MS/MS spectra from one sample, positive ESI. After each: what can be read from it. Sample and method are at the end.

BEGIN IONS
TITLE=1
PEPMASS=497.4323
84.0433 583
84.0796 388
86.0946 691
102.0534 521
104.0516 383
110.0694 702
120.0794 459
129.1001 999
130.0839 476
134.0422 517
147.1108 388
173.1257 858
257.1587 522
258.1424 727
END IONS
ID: Fragments with one fitting formula: 147.1108 C6H15N2O2+, 102.0534 C4H8NO2+, 86.0946 C5H12N+, 84.0796 C5H10N+, 84.0433 C4H6NO+. Possible markers: 86.0946 (leucine or isoleucine immonium), 84.0796 (lysine or pipecolate immonium), 84.0433 (glutamate or glutamine fragment). Elutes at 187 s.

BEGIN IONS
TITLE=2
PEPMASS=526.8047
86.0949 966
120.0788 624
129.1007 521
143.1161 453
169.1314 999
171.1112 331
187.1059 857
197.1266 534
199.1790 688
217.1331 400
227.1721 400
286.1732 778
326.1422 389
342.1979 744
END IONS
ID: Fragments with one fitting formula: 86.0949 C5H12N+. Possible markers: 86.0949 (leucine or isoleucine immonium). Elutes at 189 s.

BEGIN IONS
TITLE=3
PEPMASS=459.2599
70.0642 175 C4H8N+
86.0951 98 C5H12N+
120.0785 90
132.0780 81
136.0735 251 C8H10NO+
155.1157 277 C8H15N2O+
159.0893 323 C10H11N2+
170.0581 151
200.1366 126 C9H18N3O2+
203.1192 169 C9H19N2OS+
229.1519 999 C11H21N2O3+
230.1553 143
258.1534 140
373.2070 144
END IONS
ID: C21H39N4O5S+; most likely C21H38N4O5S as [M+H]+. No structure assigned. (p = 0.75). Elutes at 190 s.

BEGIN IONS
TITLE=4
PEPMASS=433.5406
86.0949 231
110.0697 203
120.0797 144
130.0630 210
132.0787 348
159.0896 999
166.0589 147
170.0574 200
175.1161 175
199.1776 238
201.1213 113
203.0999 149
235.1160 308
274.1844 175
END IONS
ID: Fragments with one fitting formula: 159.0896 C10H11N2+, 110.0697 C5H8N3+, 86.0949 C5H12N+. Possible markers: 159.0896 (tryptophan immonium), 110.0697 (histidine immonium), 86.0949 (leucine or isoleucine immonium). Elutes at 192 s.

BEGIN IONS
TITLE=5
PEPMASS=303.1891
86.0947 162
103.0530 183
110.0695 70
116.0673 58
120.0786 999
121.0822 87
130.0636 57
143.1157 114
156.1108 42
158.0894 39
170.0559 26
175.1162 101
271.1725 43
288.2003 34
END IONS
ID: Fragments with one fitting formula: 130.0636 C9H8N+, 103.0530 C8H7+, 86.0947 C5H12N+. Possible markers: 86.0947 (leucine or isoleucine immonium). Elutes at 196 s.

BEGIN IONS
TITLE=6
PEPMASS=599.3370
120.0787 183
136.0730 423 C6H8N4+•
141.0993 264
159.0891 305 C10H11N2+
169.0950 486 C8H13N2O2+
175.1167 187 C6H15N4O2+
183.1465 301 C10H19N2O+
201.1205 187 C9H17N2O3+
237.1197 999
265.1159 205
282.1759 200
371.2255 228
401.2136 276 C20H33O8+
489.2311 346 C24H33N4O7+
END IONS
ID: C27H47N6O9+; most likely C27H46N6O9 as [M+H]+. No structure assigned. A better scan would help confirm this. (p = 0.92). Elutes at 198 s.

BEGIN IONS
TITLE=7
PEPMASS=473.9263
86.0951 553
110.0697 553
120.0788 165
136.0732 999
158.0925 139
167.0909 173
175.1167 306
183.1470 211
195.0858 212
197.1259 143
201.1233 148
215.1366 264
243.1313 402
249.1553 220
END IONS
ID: Fragments with one fitting formula: 110.0697 C5H8N3+, 86.0951 C5H12N+. Possible markers: 110.0697 (histidine immonium), 86.0951 (leucine or isoleucine immonium). Elutes at 199 s.

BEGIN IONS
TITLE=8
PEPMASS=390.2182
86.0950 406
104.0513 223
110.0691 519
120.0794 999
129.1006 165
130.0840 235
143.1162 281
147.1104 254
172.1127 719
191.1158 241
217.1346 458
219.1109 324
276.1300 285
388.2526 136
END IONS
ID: Fragments with one fitting formula: 147.1104 C6H15N2O2+, 86.0950 C5H12N+. Possible markers: 86.0950 (leucine or isoleucine immonium). Candidate ion formulas, none certain: C21H32N3O2S+ (84% of fragment height). Elutes at 202 s.

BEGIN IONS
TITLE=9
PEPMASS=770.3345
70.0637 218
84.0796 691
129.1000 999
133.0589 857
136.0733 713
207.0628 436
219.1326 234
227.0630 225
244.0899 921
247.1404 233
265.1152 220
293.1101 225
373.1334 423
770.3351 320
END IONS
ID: Fragments with one fitting formula: 84.0796 C5H10N+, 70.0637 C4H8N+. Possible markers: 84.0796 (lysine or pipecolate immonium), 70.0637 (proline immonium). Elutes at 206 s.

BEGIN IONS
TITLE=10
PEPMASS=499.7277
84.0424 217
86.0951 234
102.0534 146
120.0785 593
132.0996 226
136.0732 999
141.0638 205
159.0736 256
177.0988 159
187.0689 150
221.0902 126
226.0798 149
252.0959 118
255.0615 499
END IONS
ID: Fragments with one fitting formula: 102.0534 C4H8NO2+, 86.0951 C5H12N+. Possible markers: 86.0951 (leucine or isoleucine immonium). Elutes at 206 s.

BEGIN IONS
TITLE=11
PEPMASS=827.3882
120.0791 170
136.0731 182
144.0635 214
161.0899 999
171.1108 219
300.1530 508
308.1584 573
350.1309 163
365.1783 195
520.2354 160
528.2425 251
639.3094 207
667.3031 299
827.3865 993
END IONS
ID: Fragments with one fitting formula: 161.0899 C6H13N2O3+, 144.0635 C6H10NO3+. Elutes at 208 s.

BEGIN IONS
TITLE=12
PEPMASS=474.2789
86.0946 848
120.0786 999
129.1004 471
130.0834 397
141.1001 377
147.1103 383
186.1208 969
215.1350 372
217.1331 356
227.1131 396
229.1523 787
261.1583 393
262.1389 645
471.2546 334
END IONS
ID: Fragments with one fitting formula: 147.1103 C6H15N2O2+, 86.0946 C5H12N+. Possible markers: 86.0946 (leucine or isoleucine immonium). Elutes at 209 s.

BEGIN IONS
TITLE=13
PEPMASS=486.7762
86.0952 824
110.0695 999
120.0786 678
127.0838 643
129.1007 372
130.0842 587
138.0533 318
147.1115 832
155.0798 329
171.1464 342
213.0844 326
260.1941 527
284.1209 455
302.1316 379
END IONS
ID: Fragments with one fitting formula: 86.0952 C5H12N+. Possible markers: 86.0952 (leucine or isoleucine immonium). Elutes at 209 s.

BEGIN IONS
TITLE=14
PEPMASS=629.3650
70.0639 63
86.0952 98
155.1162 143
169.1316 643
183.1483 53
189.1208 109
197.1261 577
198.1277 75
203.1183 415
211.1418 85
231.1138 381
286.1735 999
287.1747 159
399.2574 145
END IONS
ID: Fragments with one fitting formula: 86.0952 C5H12N+, 70.0639 C4H8N+. Elutes at 211 s.

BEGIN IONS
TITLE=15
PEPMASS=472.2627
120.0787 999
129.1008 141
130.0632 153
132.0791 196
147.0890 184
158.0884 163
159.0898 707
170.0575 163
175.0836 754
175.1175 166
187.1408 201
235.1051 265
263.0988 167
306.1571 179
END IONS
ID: Fragments with one fitting formula: 159.0898 C10H11N2+, 132.0791 C9H10N+, 130.0632 C9H8N+. Possible markers: 159.0898 (tryptophan immonium), 130.0632 (indole methylene). Elutes at 212 s.

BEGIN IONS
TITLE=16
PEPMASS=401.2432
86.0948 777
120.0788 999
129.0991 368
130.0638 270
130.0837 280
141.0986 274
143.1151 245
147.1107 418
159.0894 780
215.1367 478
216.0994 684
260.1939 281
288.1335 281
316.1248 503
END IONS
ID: Fragments with one fitting formula: 147.1107 C6H15N2O2+, 130.0638 C9H8N+, 86.0948 C5H12N+. Possible markers: 130.0638 (indole methylene), 86.0948 (leucine or isoleucine immonium). Elutes at 215 s.

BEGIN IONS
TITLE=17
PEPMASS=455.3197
70.0637 229 C4H8N+
86.0948 587 C5H12N+
110.0685 216
120.0790 245
129.0993 249
136.0730 610 C6H8N4+•
141.0629 232
147.1102 329
159.0746 340 C6H11N2O3+
199.1771 325
201.1220 291 C9H17N2O3+
229.1521 999 C11H21N2O3+
235.1035 287
260.1932 391 C12H26N3O3+
END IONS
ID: C23H43N4O5+; most likely C23H42N4O5 as [M+H]+. No structure assigned. A better scan would help confirm this. (p = 0.91). Elutes at 216 s.

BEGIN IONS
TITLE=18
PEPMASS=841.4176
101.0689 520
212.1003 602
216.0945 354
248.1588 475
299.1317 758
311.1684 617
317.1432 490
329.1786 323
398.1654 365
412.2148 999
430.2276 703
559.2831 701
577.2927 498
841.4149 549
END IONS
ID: Fragments with one fitting formula: 101.0689 C4H9N2O+. Elutes at 216 s.

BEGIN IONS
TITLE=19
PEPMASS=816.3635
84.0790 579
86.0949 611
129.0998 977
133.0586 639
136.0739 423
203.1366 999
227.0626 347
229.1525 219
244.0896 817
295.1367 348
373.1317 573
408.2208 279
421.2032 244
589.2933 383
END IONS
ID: Fragments with one fitting formula: 86.0949 C5H12N+, 84.0790 C5H10N+. Possible markers: 86.0949 (leucine or isoleucine immonium), 84.0790 (lysine or pipecolate immonium). Elutes at 217 s.

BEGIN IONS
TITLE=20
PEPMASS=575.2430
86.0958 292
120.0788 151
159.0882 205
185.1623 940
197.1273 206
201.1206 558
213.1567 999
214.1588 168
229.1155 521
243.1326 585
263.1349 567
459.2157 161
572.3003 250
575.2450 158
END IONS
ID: Fragments with one fitting formula: 86.0958 C5H12N+. Possible markers: 86.0958 (leucine or isoleucine immonium). Elutes at 219 s.

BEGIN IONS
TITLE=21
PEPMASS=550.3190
86.0946 155 C5H12N+
120.0784 999
171.1103 362 C8H15N2O2+
203.1156 167 C12H15N2O+
221.1259 567 C12H17N2O2+
226.1512 144 C11H20N3O2+
249.1199 191 C13H17N2O3+
254.1472 359 C12H20N3O3+
260.1364 237 C14H18N3O2+
272.1576 363 C12H22N3O4+
279.1674 478 C15H23N2O3+
288.1318 129 C15H18N3O3+
373.2186 208
419.2246 120 C21H31N4O5+
END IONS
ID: C27H44N5O7+; most likely C27H43N5O7 as [M+H]+. No structure assigned. (p = 0.98). Elutes at 220 s.
Candidates for C27H43N5O7 [M+H]+, with the chance of each: CC(C)CC(N)C(=O)NCC(=O)NC(C(=O)NC(Cc1ccccc1)C(=O)NC(CC(C)C)C(=O)O)C(C)O (in silico), p=10%; CCC(C)C(NC(=O)C(Cc1ccccc1)NC(=O)C(NC(=O)CNC(=O)C(N)CC(C)C)C(C)O)C(=O)O (in silico), p=7%; none of these, p=83%

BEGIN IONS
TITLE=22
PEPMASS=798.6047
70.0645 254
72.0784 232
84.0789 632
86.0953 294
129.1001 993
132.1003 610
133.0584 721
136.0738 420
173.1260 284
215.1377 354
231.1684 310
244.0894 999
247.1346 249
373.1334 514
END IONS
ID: Fragments with one fitting formula: 86.0953 C5H12N+, 84.0789 C5H10N+, 70.0645 C4H8N+. Possible markers: 86.0953 (leucine or isoleucine immonium), 84.0789 (lysine or pipecolate immonium), 70.0645 (proline immonium). Elutes at 221 s.

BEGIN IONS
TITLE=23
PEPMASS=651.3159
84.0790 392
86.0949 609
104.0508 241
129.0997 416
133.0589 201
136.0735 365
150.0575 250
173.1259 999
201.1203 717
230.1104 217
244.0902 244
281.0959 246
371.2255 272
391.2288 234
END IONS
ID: Fragments with one fitting formula: 86.0949 C5H12N+, 84.0790 C5H10N+. Possible markers: 86.0949 (leucine or isoleucine immonium), 84.0790 (lysine or pipecolate immonium). Elutes at 222 s.

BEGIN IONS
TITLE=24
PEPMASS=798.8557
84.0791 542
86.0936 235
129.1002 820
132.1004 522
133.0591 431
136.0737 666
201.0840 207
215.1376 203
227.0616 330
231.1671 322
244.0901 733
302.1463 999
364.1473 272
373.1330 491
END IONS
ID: Fragments with one fitting formula: 84.0791 C5H10N+. Possible markers: 84.0791 (lysine or pipecolate immonium). Elutes at 223 s.

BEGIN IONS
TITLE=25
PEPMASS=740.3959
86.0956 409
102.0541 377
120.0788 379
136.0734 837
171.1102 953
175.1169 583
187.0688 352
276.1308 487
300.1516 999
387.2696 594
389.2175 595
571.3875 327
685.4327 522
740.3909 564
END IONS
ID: Fragments with one fitting formula: 102.0541 C4H8NO2+, 86.0956 C5H12N+. Possible markers: 86.0956 (leucine or isoleucine immonium). Elutes at 224 s.

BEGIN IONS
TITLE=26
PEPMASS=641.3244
86.0950 112 C5H12N+
120.0786 792
129.1008 107 C6H13N2O+
136.0736 232 C8H10NO+
165.0996 463
233.1618 178 C14H21N2O+
248.1361 86 C13H18N3O2+
253.1157 107
259.1047 193 C14H15N2O3+
261.1560 153
276.1313 999 C14H18N3O3+
277.1343 163
283.1425 113 C17H19N2O2+
389.2147 301
END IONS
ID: Ion formula probably C32H45N6O8+. (p = 0.52). Elutes at 224 s.
Candidates for C32H44N6O8 [M+H]+, with the chance of each: CC(C)CC(N)C(=O)NC(C)C(=O)NCC(=O)NC(Cc1ccccc1)C(=O)NC(Cc1ccc(O)cc1)C(=O)NC(C)C(=O)O (in silico), p=12%; none of these, p=88%

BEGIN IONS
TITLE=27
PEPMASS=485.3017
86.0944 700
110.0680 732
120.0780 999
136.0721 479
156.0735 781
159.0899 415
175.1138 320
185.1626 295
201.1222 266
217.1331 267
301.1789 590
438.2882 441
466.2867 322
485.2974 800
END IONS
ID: Fragments with one fitting formula: 159.0899 C10H11N2+. Possible markers: 159.0899 (tryptophan immonium). Elutes at 226 s.

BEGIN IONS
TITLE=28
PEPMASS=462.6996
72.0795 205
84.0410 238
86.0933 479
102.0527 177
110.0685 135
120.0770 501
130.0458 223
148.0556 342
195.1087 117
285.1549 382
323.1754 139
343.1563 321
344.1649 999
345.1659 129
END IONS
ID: Fragments with one fitting formula: 72.0795 C4H10N+. Elutes at 227 s.

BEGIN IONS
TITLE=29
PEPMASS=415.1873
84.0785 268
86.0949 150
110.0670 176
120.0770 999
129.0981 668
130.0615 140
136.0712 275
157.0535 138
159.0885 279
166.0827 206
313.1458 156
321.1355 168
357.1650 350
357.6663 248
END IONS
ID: Fragments with one fitting formula: 86.0949 C5H12N+. Possible markers: 86.0949 (leucine or isoleucine immonium). Elutes at 227 s.

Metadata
Organism or sample type: Mus musculus
Mass spectrometer: maXis
This injection: treatment: Salmonella infection; time: day 15; method: C18 reverse phase, positive ESI, Bruker maXis Impact; sex: female; health: unhealthy (Salmonella infected); extract: 50% methanol; material: feces
Project: SEED - Mouse Fecal Samples
Keywords: mouse, fecal, CMI, SEED
